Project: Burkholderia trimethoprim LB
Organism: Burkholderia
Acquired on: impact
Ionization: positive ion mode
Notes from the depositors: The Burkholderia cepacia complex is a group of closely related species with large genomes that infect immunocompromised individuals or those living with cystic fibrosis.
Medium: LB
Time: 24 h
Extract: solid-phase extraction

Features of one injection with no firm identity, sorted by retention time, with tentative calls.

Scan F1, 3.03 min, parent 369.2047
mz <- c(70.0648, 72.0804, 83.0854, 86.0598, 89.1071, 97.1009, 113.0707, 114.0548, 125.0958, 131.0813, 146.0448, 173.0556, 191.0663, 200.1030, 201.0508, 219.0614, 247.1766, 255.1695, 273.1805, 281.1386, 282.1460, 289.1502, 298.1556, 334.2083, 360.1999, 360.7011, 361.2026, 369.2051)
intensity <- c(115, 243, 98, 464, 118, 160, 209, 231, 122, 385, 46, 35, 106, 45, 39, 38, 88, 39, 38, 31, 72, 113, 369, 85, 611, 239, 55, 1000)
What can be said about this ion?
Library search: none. No confident formula. Fragments with one fitting formula: 114.0548 C5H8NO2+, 86.0598 C4H8NO+, 72.0804 C4H10N+.

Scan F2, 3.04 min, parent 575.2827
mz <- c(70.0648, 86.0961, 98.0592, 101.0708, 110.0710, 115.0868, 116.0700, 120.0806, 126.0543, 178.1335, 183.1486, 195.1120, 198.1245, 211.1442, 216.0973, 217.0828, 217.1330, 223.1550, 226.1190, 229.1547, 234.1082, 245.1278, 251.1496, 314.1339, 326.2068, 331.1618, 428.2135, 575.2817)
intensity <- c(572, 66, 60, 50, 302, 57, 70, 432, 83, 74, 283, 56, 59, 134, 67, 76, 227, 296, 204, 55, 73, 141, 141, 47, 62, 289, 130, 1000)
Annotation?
Assigned ions: 120.0806 C8H10N+, 110.0710 C5H8N3+, 70.0648 C4H8N+. [M+H]+ of C27H38N6O8; probably NC(=O)CCC(NC(=O)C1CCCN1C(=O)C1CCCN1C(=O)C(N)Cc1ccccc1)C(=O)NC(CO)C(=O)O or a near isomer.
Structure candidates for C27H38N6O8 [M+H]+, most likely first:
NC(=O)CCC(NC(=O)C1CCCN1C(=O)C1CCCN1C(=O)C(N)Cc1ccccc1)C(=O)NC(CO)C(=O)O: 0.75
none of these: 0.25

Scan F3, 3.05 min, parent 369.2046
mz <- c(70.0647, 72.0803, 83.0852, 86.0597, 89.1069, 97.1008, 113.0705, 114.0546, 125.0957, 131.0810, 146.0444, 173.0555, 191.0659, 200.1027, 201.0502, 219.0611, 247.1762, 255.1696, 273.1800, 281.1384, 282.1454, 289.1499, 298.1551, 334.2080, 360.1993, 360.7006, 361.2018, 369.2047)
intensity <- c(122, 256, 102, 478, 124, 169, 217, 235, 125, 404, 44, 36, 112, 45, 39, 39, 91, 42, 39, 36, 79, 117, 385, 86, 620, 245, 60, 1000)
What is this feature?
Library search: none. No confident formula. Fragments with one fitting formula: 131.0810 C5H11N2O2+, 86.0597 C4H8NO+, 72.0803 C4H10N+.

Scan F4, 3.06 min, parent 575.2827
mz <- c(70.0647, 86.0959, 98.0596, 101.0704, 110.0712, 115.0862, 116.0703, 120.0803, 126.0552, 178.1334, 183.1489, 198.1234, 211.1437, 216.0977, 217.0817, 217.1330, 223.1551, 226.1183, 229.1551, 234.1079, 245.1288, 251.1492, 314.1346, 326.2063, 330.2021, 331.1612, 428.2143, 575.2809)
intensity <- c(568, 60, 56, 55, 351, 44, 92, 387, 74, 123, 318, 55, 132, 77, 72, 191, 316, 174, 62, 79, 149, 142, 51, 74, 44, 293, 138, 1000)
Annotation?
Main product ions: 120.0803 C8H10N+, 110.0712 C5H8N3+, 70.0647 C4H8N+. [M+H]+ of C27H38N6O8; probably NC(=O)CCC(NC(=O)C1CCCN1C(=O)C1CCCN1C(=O)C(N)Cc1ccccc1)C(=O)NC(CO)C(=O)O or a near isomer.
Structure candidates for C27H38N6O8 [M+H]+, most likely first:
NC(=O)CCC(NC(=O)C1CCCN1C(=O)C1CCCN1C(=O)C(N)Cc1ccccc1)C(=O)NC(CO)C(=O)O: 0.75
none of these: 0.25

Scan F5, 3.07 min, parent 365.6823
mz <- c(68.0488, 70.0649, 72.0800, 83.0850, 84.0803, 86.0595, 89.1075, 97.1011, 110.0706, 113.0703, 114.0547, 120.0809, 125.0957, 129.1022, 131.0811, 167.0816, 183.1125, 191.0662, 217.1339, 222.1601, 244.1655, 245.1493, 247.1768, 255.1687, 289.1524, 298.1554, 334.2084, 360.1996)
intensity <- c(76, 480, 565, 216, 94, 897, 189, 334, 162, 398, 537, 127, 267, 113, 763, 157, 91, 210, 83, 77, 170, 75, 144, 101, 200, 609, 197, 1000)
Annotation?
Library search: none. No confident formula. Fragments with one fitting formula: 131.0811 C5H11N2O2+, 86.0595 C4H8NO+, 72.0800 C4H10N+.

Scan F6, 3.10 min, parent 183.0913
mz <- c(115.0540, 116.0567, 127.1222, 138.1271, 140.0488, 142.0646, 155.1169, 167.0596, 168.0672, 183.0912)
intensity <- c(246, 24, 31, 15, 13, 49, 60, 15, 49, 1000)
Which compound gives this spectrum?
Main product ions: 142.0646 C10H8N+, 115.0540 C9H7+. Likely Harman, Cc1nccc2c1[nH]c1ccccc12 (C12H10N2, [M+H]+).
Structure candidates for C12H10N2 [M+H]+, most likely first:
Harman, Cc1nccc2c1[nH]c1ccccc12: 0.89
none of these: 0.11

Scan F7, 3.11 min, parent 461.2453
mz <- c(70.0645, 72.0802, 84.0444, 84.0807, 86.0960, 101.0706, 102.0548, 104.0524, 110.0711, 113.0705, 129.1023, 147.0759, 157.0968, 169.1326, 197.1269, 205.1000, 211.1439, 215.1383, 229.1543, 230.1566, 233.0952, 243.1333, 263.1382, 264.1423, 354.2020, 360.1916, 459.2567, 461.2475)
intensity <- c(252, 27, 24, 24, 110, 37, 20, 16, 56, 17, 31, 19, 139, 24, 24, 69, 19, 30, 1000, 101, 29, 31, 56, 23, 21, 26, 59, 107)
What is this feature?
Ion C20H37N4O6S+, likely [M+H]+ of C20H36N4O6S; structure open. A better scan would help confirm this.
Structure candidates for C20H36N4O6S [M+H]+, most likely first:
CCC(C)C(NC(=O)C1CCCN1C(=O)C(CCSC)NC(=O)C(N)C(C)O)C(=O)O (in silico): 0.10
CSCCC(NC(=O)C(N)C(C)O)C(=O)N1CCCC1C(=O)NC(CC(C)C)C(=O)O (in silico): 0.05
none of these: 0.85

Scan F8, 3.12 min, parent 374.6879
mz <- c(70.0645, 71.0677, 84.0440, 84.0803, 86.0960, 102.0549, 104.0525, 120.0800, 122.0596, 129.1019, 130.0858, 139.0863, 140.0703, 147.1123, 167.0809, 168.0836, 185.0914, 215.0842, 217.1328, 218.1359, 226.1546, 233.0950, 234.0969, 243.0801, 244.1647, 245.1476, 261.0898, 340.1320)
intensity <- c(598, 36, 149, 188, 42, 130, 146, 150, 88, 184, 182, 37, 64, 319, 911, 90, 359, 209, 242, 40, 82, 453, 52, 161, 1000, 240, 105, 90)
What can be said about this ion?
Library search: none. No confident formula. Fragments with one fitting formula: 147.1123 C6H15N2O2+, 84.0803 C5H10N+, 70.0645 C4H8N+.

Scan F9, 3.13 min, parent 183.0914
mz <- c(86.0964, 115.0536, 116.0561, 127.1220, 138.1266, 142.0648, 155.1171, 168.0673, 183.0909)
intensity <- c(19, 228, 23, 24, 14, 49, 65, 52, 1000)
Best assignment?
Assigned ions: 142.0648 C10H8N+, 115.0536 C9H7+. Likely Harman, Cc1nccc2c1[nH]c1ccccc12 (C12H10N2, [M+H]+). Class: Harmala alkaloids.
Structure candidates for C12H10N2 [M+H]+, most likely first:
Harman, Cc1nccc2c1[nH]c1ccccc12: 0.89
none of these: 0.11

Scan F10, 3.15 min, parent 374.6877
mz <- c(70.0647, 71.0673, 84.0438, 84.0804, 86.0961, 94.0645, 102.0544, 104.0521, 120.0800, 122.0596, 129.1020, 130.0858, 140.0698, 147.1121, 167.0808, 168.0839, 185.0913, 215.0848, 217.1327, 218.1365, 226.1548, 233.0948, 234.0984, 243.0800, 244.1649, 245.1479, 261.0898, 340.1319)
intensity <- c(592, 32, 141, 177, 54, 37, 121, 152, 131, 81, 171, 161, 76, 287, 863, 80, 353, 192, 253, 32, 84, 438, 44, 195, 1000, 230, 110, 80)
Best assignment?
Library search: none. No confident formula. Fragments with one fitting formula: 147.1121 C6H15N2O2+, 84.0804 C5H10N+, 70.0647 C4H8N+.

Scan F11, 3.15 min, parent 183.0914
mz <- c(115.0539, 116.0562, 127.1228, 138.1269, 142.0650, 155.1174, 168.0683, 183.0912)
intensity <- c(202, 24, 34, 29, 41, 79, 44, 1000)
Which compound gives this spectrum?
Peaks explained: 142.0650 C10H8N+, 115.0539 C9H7+. Likely Harman, Cc1nccc2c1[nH]c1ccccc12 (C12H10N2, [M+H]+).
Structure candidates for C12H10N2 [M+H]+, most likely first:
Harman, Cc1nccc2c1[nH]c1ccccc12: 0.89
none of these: 0.11

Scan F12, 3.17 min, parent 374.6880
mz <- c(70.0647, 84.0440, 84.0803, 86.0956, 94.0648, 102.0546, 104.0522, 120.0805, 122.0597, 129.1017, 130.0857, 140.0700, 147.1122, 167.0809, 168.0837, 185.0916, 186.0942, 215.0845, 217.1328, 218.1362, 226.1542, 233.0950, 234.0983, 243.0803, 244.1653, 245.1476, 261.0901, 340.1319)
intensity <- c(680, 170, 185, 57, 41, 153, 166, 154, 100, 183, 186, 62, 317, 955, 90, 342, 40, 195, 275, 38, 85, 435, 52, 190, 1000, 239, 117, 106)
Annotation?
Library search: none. No confident formula. Fragments with one fitting formula: 147.1122 C6H15N2O2+, 84.0803 C5H10N+, 70.0647 C4H8N+.

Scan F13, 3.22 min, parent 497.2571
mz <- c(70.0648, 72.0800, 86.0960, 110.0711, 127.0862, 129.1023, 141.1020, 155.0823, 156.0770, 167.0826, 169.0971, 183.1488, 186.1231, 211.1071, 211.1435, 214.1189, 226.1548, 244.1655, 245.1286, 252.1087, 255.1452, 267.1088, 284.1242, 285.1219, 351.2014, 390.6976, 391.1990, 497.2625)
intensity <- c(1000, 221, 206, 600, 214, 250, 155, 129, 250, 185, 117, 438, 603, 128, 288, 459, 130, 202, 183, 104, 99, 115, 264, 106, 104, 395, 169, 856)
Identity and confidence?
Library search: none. No confident formula. Neutral losses: C6H10O4 to 351.2014. Fragments with one fitting formula: 129.1023 C6H13N2O+, 72.0800 C4H10N+, 70.0648 C4H8N+.

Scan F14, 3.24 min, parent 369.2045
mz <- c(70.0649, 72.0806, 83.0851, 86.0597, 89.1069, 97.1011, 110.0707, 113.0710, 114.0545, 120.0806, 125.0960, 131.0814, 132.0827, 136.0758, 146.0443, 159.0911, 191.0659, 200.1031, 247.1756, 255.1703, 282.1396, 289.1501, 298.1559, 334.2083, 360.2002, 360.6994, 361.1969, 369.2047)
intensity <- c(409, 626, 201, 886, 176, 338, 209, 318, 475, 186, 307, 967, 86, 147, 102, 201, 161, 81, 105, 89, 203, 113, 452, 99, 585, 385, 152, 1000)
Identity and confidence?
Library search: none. No confident formula. Fragments with one fitting formula: 114.0545 C5H8NO2+, 86.0597 C4H8NO+, 72.0806 C4H10N+.

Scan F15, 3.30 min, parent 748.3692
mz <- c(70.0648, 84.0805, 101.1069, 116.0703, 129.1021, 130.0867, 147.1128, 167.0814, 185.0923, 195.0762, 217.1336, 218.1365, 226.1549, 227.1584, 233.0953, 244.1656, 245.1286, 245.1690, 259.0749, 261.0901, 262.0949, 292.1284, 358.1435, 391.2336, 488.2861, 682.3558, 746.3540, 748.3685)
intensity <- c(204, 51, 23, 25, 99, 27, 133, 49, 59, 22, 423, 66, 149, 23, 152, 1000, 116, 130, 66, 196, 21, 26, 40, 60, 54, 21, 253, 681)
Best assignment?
Fragment formulas: 245.1286 C14H17N2O2+, 244.1656 C11H22N3O3+, 226.1549 C11H20N3O2+, 217.1336 C13H17N2O+, 147.1128 C6H15N2O2+, 70.0648 C4H8N+. [M+H]+ of C35H53N7O9S; probably CSCCC(NC(=O)C(N)CCC(=O)O)C(=O)N1CCCC1C(=O)NC(Cc1ccccc1)C(=O)N1CCCC1C(=O)NC(CCCCN)C(=O)O or a near isomer. Class: Polypeptides.
Structure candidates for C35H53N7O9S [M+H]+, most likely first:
CSCCC(NC(=O)C(N)CCC(=O)O)C(=O)N1CCCC1C(=O)NC(Cc1ccccc1)C(=O)N1CCCC1C(=O)NC(CCCCN)C(=O)O: 0.76
none of these: 0.24

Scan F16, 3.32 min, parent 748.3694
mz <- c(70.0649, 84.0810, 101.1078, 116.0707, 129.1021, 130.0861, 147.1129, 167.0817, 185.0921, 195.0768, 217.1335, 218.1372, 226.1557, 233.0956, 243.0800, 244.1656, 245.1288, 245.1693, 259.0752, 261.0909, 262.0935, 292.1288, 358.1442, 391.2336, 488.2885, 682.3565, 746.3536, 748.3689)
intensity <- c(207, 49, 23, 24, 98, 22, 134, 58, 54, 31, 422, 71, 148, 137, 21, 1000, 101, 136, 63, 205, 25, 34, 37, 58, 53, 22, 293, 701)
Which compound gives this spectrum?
Assigned ions: 244.1656 C11H22N3O3+, 217.1335 C13H17N2O+, 147.1129 C6H15N2O2+, 70.0649 C4H8N+. [M+H]+ of C35H53N7O9S; probably CSCCC(NC(=O)C(N)CCC(=O)O)C(=O)N1CCCC1C(=O)NC(Cc1ccccc1)C(=O)N1CCCC1C(=O)NC(CCCCN)C(=O)O or a near isomer.
Structure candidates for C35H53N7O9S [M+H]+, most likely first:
CSCCC(NC(=O)C(N)CCC(=O)O)C(=O)N1CCCC1C(=O)NC(Cc1ccccc1)C(=O)N1CCCC1C(=O)NC(CCCCN)C(=O)O: 0.76
none of these: 0.24

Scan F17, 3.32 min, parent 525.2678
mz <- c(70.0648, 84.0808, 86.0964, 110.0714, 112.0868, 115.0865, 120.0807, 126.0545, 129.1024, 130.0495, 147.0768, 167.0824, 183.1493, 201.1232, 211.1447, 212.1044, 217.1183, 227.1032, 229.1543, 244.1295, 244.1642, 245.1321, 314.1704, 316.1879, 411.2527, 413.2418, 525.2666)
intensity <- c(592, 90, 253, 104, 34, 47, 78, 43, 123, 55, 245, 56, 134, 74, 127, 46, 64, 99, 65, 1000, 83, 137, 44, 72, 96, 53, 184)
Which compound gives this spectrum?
Fragments: 244.1295 C10H18N3O4+, 211.1447 C11H19N2O2+, 183.1493 C10H19N2O+, 147.0768 C5H11N2O3+, 86.0964 C5H12N+, 70.0648 C4H8N+. Ion C23H37N6O8+, likely [M+H]+ of C23H36N6O8; structure open.
Structure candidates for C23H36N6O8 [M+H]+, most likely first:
CC(C)CC(NC(=O)CNC(=O)C1CCC(=O)N1)C(=O)N1CCCC1C(=O)NC(CCC(N)=O)C(=O)O (in silico): 0.09
CCC(C)C(NC(=O)CNC(=O)C1CCC(=O)N1)C(=O)N1CCCC1C(=O)NC(CCC(N)=O)C(=O)O (in silico): 0.04
none of these: 0.87

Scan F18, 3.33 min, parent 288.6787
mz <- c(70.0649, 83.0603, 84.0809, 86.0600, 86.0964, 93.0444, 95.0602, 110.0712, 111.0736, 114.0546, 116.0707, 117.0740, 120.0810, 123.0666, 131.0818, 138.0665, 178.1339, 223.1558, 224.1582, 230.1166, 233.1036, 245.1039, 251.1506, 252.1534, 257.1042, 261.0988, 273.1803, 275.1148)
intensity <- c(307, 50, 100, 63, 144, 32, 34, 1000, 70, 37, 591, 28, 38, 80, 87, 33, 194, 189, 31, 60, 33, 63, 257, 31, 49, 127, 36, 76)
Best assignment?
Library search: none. No confident formula. Fragments with one fitting formula: 86.0964 C5H12N+, 84.0809 C5H10N+, 70.0649 C4H8N+.

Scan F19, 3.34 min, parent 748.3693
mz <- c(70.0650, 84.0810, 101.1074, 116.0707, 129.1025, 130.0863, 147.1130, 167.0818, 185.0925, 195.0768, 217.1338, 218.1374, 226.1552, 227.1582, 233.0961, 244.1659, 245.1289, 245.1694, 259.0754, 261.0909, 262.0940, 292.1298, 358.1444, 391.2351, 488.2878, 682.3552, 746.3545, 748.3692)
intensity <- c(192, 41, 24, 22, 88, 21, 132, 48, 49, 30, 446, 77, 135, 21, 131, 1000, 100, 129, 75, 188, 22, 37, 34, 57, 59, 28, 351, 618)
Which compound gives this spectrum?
Fragments: 244.1659 C11H22N3O3+, 217.1338 C13H17N2O+. [M+H]+ of C35H53N7O9S; probably CSCCC(NC(=O)C(N)CCC(=O)O)C(=O)N1CCCC1C(=O)NC(Cc1ccccc1)C(=O)N1CCCC1C(=O)NC(CCCCN)C(=O)O or a near isomer. Class: Polypeptides.
Structure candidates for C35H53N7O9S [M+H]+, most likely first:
CSCCC(NC(=O)C(N)CCC(=O)O)C(=O)N1CCCC1C(=O)NC(Cc1ccccc1)C(=O)N1CCCC1C(=O)NC(CCCCN)C(=O)O: 0.75
none of these: 0.25
